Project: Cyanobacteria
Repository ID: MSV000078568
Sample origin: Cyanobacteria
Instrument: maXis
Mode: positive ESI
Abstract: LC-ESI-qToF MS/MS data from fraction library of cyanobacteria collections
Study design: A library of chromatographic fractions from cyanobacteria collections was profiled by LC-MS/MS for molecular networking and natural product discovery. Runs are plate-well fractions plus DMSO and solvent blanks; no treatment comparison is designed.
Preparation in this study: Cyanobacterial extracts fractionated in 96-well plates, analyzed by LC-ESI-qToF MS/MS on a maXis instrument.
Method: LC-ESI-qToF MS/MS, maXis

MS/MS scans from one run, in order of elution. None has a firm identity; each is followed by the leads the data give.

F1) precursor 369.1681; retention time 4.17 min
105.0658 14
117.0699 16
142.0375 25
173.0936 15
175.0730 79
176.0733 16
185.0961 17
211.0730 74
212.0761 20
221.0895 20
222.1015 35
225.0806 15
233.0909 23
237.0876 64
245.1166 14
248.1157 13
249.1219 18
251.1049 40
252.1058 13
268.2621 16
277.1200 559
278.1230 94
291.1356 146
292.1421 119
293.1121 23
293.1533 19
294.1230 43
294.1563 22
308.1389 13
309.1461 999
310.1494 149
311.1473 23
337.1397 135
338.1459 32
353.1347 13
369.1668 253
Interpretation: Precursor loses CH4O to 337.1397, C2H4O2 to 309.1461. Ion formula probably C20H26NaO5+. Estimated probability 0.54.

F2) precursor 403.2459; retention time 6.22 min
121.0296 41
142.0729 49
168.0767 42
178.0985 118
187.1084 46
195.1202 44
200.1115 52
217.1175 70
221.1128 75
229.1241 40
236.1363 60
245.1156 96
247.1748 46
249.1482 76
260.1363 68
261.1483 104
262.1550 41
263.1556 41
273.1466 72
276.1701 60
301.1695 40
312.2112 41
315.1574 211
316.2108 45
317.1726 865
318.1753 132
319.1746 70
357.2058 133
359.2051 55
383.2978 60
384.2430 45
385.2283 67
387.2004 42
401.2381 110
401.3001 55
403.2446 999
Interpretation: Precursor loses C2H6O to 357.2058. Ion formula probably C22H36NaO5+. Estimated probability 0.66.
Candidates for C22H36O5 [M+Na]+, with the chance of each: 30% Limaprost, CCCCC(C)CC(O)C=CC1C(O)CC(=O)C1CCCCC=CC(=O)O; 70% other

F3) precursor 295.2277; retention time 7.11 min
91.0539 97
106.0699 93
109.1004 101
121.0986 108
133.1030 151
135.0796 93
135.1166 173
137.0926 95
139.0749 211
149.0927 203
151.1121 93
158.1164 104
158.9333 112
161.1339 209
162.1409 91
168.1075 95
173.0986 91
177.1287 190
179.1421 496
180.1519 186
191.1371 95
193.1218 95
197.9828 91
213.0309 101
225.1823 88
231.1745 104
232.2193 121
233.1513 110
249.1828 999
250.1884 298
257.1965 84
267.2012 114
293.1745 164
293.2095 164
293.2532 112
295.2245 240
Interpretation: Precursor loses C2H6O to 249.1828. Ion formula probably C18H31O3+. Estimated probability 0.57.
